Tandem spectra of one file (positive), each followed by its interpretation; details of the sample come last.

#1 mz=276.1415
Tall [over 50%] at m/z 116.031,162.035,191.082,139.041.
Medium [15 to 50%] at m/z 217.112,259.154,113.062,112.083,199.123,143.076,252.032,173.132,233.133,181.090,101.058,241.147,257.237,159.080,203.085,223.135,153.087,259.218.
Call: By mass alone: 173.132 C13H17+. Formula: undetermined. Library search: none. Observed at 135 s.

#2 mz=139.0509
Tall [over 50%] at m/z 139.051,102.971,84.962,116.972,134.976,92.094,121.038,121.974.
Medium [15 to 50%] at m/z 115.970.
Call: Tentative composition C6H7N2O2+. This scan alone may not settle the call. Much of the strong signal is not assigned to this ion. Observed at 50 s.

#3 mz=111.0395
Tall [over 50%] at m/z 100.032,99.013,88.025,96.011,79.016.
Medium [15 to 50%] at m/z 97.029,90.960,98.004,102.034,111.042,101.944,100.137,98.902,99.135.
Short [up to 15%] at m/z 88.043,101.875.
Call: Formula: undetermined. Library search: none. Observed at 53 s.

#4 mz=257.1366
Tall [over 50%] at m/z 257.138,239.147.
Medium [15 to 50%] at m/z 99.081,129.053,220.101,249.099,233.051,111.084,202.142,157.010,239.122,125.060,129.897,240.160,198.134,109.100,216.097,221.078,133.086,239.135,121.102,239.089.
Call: By mass alone: 133.086 C6H13O3+, 121.102 C9H13+, 99.081 C6H11O+. Commonly read as 133.086 (polyethylene glycol unit), though other structures fit. Formula: undetermined. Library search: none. Observed at 167 s.

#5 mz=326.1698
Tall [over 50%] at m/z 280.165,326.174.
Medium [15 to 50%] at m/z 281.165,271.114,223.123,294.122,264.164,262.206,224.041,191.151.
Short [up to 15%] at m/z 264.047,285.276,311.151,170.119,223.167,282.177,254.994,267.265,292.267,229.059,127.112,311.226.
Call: Mass differences fit CH2O2 to 280.165. By mass alone: 127.112 C8H15O+. Formula: undetermined. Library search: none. Observed at 133 s.

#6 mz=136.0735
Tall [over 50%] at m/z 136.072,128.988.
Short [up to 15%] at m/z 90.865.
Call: Tentative composition C6H11NNaO+. Another ion of the same compound would help confirm this. Observed at 64 s.

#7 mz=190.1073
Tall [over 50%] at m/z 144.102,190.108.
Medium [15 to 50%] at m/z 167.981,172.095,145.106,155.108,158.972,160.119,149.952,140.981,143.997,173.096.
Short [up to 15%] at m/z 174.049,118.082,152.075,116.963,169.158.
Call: Mass differences fit H2O to 172.095, CH2O2 to 144.102. Tentative composition C8H16NO4+. Observed at 130 s.

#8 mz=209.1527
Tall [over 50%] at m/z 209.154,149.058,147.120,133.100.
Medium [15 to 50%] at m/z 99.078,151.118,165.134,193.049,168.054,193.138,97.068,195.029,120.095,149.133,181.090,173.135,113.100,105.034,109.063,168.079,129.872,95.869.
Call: Tentative composition C13H21O2+. This scan alone may not settle the call. Much of the strong signal is not assigned to this ion. Observed at 176 s.

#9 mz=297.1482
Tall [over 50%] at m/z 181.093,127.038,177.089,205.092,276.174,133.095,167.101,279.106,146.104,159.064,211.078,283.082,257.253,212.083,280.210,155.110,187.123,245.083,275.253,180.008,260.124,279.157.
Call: Tentative composition C19H21O3+. This scan alone may not settle the call. Much of the strong signal is not assigned to this ion. Observed at 163 s.

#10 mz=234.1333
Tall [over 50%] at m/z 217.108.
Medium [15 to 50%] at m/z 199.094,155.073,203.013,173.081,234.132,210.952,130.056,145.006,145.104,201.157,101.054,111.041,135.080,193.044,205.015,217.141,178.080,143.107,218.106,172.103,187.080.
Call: Ion formula C10H20NO5+; adduct and structure open. This scan alone may not settle the call. Much of the strong signal is not assigned to this ion. Observed at 144 s.

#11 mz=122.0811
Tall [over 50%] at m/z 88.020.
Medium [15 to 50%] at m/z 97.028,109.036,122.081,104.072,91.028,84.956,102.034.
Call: Tentative composition C4H12NO3+. This scan alone may not settle the call. Much of the strong signal is not assigned to this ion. Observed at 60 s.

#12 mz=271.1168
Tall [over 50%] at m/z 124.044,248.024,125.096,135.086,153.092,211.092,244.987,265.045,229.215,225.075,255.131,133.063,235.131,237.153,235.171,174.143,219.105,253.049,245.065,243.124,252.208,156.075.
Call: Mass differences fit C2H6O to 225.075. Formula: undetermined. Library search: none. Observed at 164 s.

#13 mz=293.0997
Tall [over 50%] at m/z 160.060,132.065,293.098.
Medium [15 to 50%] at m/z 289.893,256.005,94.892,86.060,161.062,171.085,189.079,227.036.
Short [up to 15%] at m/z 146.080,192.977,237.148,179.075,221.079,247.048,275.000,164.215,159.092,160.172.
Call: Likely EDTA, O=C(O)CN(CCN(CC(=O)O)CC(=O)O)CC(=O)O (C10H16N2O8, [M+H]+). Likely class: Carboxylic acids and derivatives. This scan alone may not settle the call. Confidence 0.86. Observed at 49 s.
Candidates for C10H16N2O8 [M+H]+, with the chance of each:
- EDTA, O=C(O)CN(CCN(CC(=O)O)CC(=O)O)CC(=O)O: 86%
- none of these: 14%

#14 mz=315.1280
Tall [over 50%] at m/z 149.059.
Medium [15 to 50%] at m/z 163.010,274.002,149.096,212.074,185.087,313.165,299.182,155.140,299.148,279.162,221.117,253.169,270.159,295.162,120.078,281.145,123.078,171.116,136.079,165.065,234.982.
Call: By mass alone: 149.096 C10H13O+. Formula: undetermined. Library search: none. Observed at 173 s.

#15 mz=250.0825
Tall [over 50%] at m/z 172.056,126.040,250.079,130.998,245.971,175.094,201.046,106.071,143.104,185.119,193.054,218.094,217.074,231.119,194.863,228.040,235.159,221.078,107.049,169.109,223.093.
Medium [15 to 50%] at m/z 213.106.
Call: By mass alone: 107.049 C7H7O+. Formula: undetermined. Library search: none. Observed at 160 s.

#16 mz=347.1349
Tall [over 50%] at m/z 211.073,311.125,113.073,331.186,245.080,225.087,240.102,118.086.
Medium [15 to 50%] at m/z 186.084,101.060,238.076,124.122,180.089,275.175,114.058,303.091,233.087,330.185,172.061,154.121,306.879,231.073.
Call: Tentative composition C15H23O9+. This scan alone may not settle the call. Much of the strong signal is not assigned to this ion. Observed at 143 s.

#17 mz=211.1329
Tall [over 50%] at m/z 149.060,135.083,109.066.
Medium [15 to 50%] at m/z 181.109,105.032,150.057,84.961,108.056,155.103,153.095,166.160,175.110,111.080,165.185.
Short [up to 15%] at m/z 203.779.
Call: Tentative composition C12H19O3+. Observed at 146 s.

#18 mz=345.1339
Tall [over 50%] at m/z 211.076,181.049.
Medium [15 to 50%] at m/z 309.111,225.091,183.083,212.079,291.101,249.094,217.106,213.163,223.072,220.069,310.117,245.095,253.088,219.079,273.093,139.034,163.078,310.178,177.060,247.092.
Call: Mass differences fit 2 H2O to 309.111, 3 H2O to 291.101. Likely formula C19H20O6 ([M+H]+, ion C19H21O6+). Observed at 169 s.

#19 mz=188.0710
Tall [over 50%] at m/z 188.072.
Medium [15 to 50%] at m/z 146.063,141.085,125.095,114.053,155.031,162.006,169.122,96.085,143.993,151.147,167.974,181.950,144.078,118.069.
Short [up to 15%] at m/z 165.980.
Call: Formula: undetermined. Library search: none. Observed at 89 s.

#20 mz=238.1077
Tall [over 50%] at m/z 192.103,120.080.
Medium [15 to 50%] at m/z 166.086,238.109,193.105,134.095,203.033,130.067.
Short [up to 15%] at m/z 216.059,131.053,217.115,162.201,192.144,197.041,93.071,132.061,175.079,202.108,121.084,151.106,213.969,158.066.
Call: Likely formula C12H15NO4 ([M+H]+, ion C12H16NO4+). Observed at 175 s.

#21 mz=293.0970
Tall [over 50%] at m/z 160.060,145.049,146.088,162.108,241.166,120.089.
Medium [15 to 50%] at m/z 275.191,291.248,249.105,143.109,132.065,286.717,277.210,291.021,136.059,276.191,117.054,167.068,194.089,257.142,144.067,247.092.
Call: Mass differences fit CH2O2 to 247.092. By mass alone: 132.065 C5H10NO3+. Formula: undetermined. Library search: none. Observed at 148 s.

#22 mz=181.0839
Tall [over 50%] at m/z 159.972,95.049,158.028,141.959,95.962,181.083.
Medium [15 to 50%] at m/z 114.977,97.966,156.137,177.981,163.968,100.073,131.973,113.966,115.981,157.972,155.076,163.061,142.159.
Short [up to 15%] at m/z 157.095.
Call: By mass alone: 95.049 C6H7O+. Formula: undetermined. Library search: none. Observed at 91 s.

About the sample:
Species: Homo sapiens
Acquired on: maXis
Extract: ethanol-water (1:1)
Method: C18 reverse phase, ESI positive, maXis
Material: skin swab
Clinical group: healthy
Study: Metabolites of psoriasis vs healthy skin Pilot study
